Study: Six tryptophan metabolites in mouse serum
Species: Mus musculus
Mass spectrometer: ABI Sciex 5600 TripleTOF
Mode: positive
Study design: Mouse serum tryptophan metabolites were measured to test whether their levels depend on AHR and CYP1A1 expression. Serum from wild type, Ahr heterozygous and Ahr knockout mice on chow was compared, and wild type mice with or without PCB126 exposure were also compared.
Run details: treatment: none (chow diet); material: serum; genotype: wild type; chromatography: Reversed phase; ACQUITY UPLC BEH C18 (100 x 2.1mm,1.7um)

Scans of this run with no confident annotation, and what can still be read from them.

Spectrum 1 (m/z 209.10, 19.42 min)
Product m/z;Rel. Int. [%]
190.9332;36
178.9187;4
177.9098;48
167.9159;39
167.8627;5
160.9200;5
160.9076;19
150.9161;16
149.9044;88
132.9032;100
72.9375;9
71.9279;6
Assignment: Reads as inorganic or metal-containing ion. Estimated probability 0.80.

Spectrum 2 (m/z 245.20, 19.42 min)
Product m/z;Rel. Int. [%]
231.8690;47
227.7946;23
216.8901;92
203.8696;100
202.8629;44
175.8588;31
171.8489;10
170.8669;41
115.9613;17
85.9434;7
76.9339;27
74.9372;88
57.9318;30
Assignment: Reads as inorganic or metal-containing ion. This scan alone may not settle the call. Estimated probability 0.78.

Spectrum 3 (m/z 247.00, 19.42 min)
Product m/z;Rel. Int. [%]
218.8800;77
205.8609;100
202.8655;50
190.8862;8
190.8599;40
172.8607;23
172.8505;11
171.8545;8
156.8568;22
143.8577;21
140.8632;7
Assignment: Reads as inorganic or metal-containing ion. This scan alone may not settle the call. Estimated probability 0.78.

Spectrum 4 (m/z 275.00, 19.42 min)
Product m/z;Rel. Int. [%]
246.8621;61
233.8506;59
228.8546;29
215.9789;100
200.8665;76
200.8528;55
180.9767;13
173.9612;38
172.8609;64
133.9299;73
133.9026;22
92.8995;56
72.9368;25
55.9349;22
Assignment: Reads as inorganic or metal-containing ion. This scan alone may not settle the call. Estimated probability 0.78.

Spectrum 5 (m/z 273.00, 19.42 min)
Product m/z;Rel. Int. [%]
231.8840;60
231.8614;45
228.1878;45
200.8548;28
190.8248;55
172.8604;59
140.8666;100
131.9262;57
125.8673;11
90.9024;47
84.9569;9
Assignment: Reads as inorganic or metal-containing ion. This scan alone may not settle the call. Estimated probability 0.78.

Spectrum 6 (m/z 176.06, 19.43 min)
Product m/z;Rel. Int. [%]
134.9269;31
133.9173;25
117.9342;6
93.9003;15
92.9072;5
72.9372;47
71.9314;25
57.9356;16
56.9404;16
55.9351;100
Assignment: Reads as inorganic or metal-containing ion. Estimated probability 0.80.

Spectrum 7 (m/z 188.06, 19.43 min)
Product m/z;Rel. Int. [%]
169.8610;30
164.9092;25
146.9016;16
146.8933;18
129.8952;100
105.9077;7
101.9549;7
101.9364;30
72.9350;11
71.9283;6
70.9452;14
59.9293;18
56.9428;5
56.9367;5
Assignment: Reads as inorganic or metal-containing ion. This scan alone may not settle the call. Estimated probability 0.78.

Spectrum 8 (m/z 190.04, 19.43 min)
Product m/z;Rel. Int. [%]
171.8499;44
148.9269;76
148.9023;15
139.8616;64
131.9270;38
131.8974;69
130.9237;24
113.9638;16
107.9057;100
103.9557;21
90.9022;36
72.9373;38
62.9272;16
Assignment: Reads as inorganic or metal-containing ion. This scan alone may not settle the call. Estimated probability 0.78.

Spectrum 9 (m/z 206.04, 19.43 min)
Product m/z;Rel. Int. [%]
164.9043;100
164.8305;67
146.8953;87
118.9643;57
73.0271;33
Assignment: Reads as inorganic or metal-containing ion. This scan alone may not settle the call. Estimated probability 0.78.

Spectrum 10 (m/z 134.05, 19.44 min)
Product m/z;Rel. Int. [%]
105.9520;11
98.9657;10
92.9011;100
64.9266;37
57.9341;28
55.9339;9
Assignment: Reads as inorganic or metal-containing ion. Estimated probability 0.80.

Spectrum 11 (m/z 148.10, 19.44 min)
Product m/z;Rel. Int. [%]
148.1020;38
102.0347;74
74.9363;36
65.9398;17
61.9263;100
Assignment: Reads as inorganic or metal-containing ion. This scan alone may not settle the call. Estimated probability 0.78.

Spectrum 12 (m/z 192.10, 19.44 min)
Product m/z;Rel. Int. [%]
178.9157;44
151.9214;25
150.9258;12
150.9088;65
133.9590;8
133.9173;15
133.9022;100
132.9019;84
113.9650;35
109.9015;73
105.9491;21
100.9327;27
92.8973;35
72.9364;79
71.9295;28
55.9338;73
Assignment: Reads as inorganic or metal-containing ion. Estimated probability 0.80.

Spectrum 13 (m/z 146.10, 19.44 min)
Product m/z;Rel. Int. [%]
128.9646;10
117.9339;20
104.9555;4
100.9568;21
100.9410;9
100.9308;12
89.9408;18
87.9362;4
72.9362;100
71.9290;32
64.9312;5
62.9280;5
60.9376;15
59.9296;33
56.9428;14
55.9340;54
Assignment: Reads as inorganic or metal-containing ion. Estimated probability 0.80.

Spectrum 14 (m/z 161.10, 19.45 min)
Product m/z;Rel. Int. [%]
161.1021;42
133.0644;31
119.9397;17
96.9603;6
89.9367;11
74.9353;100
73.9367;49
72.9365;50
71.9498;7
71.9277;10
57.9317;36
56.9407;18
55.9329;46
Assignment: Reads as inorganic or metal-containing ion. Estimated probability 0.80.

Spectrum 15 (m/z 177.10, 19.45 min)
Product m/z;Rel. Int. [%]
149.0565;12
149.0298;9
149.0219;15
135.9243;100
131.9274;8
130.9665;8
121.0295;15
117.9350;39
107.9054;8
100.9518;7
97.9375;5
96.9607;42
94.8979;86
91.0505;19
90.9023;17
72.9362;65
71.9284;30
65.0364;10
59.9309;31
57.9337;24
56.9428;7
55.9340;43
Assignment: Reads as inorganic or metal-containing ion. This scan alone may not settle the call. Estimated probability 0.78.

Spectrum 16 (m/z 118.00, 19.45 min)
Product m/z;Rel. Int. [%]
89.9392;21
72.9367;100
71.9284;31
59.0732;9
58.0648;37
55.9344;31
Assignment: Reads as inorganic or metal-containing ion. Estimated probability 0.80.
